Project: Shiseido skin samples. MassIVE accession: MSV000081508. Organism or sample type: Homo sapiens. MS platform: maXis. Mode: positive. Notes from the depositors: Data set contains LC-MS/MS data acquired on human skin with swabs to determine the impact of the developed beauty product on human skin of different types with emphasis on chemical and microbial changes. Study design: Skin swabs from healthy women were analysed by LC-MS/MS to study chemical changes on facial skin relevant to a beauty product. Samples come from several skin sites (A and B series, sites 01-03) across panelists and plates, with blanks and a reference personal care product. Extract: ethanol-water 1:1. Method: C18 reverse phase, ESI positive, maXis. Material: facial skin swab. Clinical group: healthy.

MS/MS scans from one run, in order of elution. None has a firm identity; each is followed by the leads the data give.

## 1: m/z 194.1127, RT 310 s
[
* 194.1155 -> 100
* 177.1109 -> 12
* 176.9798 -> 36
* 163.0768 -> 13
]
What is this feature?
Likely inorganic or metal-containing ion. This scan alone may not settle the call. Estimated probability 0.78.

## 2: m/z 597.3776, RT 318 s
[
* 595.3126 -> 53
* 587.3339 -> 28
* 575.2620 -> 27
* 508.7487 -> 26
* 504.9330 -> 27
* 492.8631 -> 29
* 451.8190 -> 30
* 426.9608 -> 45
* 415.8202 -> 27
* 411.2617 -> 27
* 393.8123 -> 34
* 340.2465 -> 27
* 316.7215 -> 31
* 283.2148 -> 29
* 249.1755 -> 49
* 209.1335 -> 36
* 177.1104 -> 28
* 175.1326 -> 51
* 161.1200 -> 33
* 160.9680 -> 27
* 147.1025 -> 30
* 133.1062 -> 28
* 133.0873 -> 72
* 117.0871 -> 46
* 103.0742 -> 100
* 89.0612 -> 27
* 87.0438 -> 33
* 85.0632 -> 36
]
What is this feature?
Small ions: 89.0612 C4H9O2+, 87.0438 C4H7O2+. Commonly read as 89.0612 (polyethylene glycol unit), though other structures fit. No formula scored well. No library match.

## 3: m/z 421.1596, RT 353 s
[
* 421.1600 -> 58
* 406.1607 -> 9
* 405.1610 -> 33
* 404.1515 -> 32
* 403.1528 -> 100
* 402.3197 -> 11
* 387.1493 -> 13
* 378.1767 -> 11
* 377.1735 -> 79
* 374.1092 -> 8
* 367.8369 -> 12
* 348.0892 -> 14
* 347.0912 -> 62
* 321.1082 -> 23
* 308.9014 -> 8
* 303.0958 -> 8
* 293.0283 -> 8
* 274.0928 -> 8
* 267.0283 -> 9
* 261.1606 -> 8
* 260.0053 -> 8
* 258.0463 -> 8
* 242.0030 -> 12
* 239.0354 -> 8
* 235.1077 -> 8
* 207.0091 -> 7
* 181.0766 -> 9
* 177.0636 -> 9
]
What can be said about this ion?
Ranked ion formulas (unconfirmed): C20H24F2N4O2P+ 0.22. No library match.

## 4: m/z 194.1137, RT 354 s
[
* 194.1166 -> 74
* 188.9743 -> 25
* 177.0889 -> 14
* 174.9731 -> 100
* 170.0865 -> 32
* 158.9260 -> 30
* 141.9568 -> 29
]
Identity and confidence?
Likely inorganic or metal-containing ion. This scan alone may not settle the call. Estimated probability 0.73.

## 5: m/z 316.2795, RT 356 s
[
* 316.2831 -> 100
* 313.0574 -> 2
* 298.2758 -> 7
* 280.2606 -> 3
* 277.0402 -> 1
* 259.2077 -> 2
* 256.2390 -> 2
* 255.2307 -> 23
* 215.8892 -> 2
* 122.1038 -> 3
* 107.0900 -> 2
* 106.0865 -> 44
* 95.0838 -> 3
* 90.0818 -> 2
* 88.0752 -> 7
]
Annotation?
Small ions: 106.0865 C4H12NO2+, 88.0752 C4H10NO+. No formula scored well. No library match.

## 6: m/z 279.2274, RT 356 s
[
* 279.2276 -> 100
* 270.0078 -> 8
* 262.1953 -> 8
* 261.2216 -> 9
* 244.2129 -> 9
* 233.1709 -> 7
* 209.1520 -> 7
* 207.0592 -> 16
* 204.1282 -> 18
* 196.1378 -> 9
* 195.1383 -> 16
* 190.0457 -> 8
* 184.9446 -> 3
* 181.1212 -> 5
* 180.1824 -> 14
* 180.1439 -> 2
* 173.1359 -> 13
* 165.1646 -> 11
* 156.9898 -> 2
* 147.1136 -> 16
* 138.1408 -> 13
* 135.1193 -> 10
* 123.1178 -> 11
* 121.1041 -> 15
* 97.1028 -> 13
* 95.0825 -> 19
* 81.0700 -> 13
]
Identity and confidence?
No formula scored well. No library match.

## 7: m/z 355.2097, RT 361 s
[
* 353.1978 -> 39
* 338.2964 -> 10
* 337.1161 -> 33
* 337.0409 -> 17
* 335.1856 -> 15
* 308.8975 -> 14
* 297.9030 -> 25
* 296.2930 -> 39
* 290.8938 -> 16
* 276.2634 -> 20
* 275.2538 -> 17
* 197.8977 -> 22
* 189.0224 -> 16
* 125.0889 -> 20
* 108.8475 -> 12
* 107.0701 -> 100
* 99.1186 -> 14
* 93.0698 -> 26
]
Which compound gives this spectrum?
Precursor loses SO3 to 275.2538. Small ions: 107.0701 C4H11O3+, 99.1186 C7H15+. No formula scored well. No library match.

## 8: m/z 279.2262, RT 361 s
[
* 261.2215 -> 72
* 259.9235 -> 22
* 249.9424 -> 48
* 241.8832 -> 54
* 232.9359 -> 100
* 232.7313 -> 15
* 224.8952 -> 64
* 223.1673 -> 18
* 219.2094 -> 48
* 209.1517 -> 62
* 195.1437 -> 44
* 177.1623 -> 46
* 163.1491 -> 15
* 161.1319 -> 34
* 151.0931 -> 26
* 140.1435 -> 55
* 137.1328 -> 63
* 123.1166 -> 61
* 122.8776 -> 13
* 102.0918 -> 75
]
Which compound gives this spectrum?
No formula scored well. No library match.

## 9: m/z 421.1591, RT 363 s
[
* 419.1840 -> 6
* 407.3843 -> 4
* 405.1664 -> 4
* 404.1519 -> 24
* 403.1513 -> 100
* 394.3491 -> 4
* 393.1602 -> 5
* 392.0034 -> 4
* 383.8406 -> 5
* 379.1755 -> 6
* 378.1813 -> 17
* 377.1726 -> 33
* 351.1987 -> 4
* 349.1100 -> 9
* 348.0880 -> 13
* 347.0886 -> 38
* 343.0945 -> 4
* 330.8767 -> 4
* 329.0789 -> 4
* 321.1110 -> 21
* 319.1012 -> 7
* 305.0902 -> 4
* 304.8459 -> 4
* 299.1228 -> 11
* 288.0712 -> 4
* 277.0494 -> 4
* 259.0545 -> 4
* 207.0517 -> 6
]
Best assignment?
Precursor loses H2O to 403.1513, CO2 to 377.1726. Ranked ion formulas (unconfirmed): C18H26N2NaO8+ 0.76. Top candidate: [M+Na]+ of C18H26N2O8. If C18H26N2NaO8+: fragment formulas: 403.1513 C18H24N2NaO7+, 393.1602 C17H26N2NaO7+, 377.1726 C17H26N2NaO6+, 347.0886 C14H16N2NaO7+, 321.1110 C15H17N2O6+. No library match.

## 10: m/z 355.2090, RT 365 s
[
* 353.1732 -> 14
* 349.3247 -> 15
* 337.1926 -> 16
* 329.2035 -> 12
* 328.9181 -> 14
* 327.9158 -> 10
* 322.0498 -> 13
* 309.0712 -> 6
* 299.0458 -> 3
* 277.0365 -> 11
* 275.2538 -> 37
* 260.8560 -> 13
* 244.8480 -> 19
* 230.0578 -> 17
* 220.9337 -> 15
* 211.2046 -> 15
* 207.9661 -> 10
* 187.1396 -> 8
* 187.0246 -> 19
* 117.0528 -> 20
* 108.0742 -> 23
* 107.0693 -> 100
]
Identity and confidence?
Precursor loses SO3 to 275.2538. Small ions: 107.0693 C4H11O3+. No formula scored well. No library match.

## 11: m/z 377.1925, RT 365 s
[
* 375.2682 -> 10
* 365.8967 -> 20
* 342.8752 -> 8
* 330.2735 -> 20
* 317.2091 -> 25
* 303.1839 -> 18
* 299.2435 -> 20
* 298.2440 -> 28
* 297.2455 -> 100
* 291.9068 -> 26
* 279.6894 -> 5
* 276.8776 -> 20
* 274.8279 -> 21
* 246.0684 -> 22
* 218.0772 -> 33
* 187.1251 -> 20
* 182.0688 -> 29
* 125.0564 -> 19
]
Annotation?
Ion formula probably C16H34NaO6S+. This scan alone may not settle the call. Much of the strong signal is not assigned to this ion.

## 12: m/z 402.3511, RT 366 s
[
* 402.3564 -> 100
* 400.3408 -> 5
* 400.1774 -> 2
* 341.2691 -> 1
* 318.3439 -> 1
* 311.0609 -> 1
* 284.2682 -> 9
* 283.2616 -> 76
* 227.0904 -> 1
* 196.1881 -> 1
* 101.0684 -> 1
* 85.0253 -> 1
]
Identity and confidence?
Ion formula probably C23H46NO4+. What was isolated is the M+2 isotope of that ion. Estimated probability 0.55.

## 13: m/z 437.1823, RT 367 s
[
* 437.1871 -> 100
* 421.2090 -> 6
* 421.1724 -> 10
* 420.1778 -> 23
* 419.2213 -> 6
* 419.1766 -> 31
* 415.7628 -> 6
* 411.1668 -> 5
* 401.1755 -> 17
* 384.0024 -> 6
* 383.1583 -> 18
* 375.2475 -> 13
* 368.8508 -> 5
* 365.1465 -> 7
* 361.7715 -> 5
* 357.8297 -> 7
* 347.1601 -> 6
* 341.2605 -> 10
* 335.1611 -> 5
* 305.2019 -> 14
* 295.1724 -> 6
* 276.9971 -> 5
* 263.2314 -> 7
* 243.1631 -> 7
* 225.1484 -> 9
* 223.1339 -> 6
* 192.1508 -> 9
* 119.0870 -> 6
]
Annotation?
Ranked ion formulas (unconfirmed): C23H25N4O5+ 0.16. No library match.

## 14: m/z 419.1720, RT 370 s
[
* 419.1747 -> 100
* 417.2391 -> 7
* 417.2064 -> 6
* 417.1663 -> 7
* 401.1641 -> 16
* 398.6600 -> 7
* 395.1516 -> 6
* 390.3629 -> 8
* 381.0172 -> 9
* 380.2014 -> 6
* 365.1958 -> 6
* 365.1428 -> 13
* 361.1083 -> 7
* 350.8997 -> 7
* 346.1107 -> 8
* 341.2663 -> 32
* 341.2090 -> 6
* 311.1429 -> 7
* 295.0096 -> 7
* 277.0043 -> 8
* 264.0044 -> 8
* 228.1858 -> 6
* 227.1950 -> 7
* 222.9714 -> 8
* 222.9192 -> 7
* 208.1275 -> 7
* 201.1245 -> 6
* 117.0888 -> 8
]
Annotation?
Precursor loses H2O to 401.1641, 3 H2O to 365.1428. No formula scored well. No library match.

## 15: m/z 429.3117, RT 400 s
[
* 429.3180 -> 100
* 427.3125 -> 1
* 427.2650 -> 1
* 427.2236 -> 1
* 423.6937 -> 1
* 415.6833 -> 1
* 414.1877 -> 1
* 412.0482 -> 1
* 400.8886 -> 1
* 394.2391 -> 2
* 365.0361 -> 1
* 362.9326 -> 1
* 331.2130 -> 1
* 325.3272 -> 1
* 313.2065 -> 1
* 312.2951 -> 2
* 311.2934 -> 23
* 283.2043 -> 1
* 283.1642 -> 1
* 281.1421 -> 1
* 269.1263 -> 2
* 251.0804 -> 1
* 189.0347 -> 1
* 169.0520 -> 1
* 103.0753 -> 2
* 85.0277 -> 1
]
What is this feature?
Ranked ion formulas (unconfirmed): C26H41N2O3+ 0.10. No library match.

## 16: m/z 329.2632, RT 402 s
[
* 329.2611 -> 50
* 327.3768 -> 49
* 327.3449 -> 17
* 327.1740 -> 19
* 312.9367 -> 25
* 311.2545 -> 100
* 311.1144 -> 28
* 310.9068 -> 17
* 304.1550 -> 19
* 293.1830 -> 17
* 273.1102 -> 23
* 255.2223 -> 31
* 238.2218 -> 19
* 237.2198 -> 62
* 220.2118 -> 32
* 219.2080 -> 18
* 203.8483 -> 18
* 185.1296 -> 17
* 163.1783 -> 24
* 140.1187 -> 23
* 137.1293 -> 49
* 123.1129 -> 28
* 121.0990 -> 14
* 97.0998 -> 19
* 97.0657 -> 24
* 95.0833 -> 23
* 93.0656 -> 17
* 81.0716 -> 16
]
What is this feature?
Precursor loses H2O to 311.2545. Small ions: 97.0998 C7H13+, 81.0716 C6H9+. No formula scored well. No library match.

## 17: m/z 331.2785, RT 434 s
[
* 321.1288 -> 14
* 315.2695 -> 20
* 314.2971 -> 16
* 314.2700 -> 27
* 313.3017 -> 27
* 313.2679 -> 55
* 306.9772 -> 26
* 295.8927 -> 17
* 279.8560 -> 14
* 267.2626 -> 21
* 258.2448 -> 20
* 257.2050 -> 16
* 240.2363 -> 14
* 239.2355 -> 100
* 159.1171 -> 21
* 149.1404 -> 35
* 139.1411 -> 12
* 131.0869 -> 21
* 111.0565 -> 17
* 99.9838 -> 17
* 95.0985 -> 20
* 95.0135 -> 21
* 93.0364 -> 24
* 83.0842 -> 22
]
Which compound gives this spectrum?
Precursor loses H2O to 313.2679, CH2O2 + H2O to 267.2626. Small ions: 149.1404 C5H17N4O+, 111.0565 C5H7N2O+, 83.0842 C6H11+. No formula scored well. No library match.

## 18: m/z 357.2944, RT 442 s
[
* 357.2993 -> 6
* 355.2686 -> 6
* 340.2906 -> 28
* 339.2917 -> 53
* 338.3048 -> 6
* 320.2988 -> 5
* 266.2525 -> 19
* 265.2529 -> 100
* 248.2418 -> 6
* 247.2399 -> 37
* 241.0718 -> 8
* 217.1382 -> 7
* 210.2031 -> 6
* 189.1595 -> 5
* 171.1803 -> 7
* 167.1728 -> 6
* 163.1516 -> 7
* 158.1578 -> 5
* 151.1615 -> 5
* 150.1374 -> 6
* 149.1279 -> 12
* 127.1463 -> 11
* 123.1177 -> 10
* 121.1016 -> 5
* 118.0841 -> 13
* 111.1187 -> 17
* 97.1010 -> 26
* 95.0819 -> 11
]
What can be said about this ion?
Small ions: 123.1177 C9H15+, 111.1187 C8H15+, 97.1010 C7H13+. No formula scored well. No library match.

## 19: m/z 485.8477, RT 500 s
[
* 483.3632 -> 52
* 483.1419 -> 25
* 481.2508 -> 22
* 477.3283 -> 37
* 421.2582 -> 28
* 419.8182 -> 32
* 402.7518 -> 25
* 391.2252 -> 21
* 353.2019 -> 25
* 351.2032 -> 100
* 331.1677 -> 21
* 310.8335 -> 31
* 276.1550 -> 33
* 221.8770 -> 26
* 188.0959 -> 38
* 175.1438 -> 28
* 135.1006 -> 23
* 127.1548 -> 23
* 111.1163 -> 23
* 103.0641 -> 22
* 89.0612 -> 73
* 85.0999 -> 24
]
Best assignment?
Small ions: 135.1006 C6H15O3+, 111.1163 C8H15+, 89.0612 C4H9O2+, 85.0999 C6H13+. Commonly read as 89.0612 (polyethylene glycol unit), though other structures fit. No formula scored well. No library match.
